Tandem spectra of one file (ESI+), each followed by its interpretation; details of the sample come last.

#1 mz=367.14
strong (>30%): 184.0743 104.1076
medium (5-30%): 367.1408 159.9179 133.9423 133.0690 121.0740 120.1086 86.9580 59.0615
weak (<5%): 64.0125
The ion at 184.0743 would be the monomer if this is a proton-bound dimer. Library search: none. No formula scored well. Fragments with one fitting formula: 104.1076 C5H14NO+, 59.0615 C2H7N2+. It comes off at 14.5 min.

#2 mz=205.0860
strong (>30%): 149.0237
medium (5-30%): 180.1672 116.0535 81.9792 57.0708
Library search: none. No formula scored well. Fragments with one fitting formula: 57.0708 C4H9+. It comes off at 35.5 min.

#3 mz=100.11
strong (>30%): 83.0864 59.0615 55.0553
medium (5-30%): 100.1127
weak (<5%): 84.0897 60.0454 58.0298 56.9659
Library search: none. No formula scored well. It comes off at 14.5 min.

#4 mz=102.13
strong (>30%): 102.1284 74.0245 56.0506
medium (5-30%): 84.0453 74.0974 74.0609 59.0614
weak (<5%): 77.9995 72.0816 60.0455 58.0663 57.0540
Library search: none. No formula scored well. Fragments with one fitting formula: 74.0974 C4H12N+. It comes off at 18.1 min.

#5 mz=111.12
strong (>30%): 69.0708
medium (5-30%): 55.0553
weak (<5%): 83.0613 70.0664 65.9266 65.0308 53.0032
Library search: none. No formula scored well. It comes off at 40.7 min.

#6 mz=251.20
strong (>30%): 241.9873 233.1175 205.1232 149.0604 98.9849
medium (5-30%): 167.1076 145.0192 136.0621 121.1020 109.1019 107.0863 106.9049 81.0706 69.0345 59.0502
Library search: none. No formula scored well. Fragments with one fitting formula: 121.1020 C9H13+, 109.1019 C8H13+, 107.0863 C8H11+, 81.0706 C6H9+, 69.0345 C4H5O+, 59.0502 C3H7O+. It comes off at 40.5 min.

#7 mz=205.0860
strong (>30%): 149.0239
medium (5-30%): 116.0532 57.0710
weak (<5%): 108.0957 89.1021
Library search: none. No formula scored well. Fragments with one fitting formula: 57.0710 C4H9+. It comes off at 28.7 min.

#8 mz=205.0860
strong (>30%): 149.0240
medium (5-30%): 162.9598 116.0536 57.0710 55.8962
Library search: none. No formula scored well. Fragments with one fitting formula: 57.0710 C4H9+. It comes off at 36.8 min.

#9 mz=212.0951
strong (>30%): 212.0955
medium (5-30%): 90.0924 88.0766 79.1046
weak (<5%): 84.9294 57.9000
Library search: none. No formula scored well. Fragments with one fitting formula: 90.0924 C4H12NO+, 88.0766 C4H10NO+. It comes off at 18.5 min.

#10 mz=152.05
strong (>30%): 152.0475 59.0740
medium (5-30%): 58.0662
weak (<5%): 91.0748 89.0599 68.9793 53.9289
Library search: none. No formula scored well. Fragments with one fitting formula: 89.0599 C4H9O2+, 58.0662 C3H8N+. It comes off at 17.1 min.

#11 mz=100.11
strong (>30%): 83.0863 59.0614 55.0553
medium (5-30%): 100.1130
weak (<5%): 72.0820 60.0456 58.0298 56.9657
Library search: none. No formula scored well. It comes off at 17.9 min.

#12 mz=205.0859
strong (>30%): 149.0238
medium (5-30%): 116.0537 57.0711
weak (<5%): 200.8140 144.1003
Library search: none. No formula scored well. Fragments with one fitting formula: 57.0711 C4H9+. It comes off at 42.2 min.

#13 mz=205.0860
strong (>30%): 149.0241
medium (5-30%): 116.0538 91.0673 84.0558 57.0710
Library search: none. No formula scored well. Fragments with one fitting formula: 84.0558 C3H6N3+, 57.0710 C4H9+. It comes off at 34.8 min.

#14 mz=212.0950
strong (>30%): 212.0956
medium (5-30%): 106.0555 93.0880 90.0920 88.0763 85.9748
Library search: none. No formula scored well. Fragments with one fitting formula: 90.0920 C4H12NO+, 88.0763 C4H10NO+. It comes off at 24.2 min.

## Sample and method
Species: Caulobacter_sp
MS platform: Q Exactive
Preparation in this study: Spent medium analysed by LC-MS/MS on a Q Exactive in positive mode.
Strain: URHA0033
Method: Q Exactive, positive mode, LC-MS/MS
Treatment: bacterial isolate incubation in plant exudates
Material: spent medium
Study: Avena isolates exudates uptake
Accession: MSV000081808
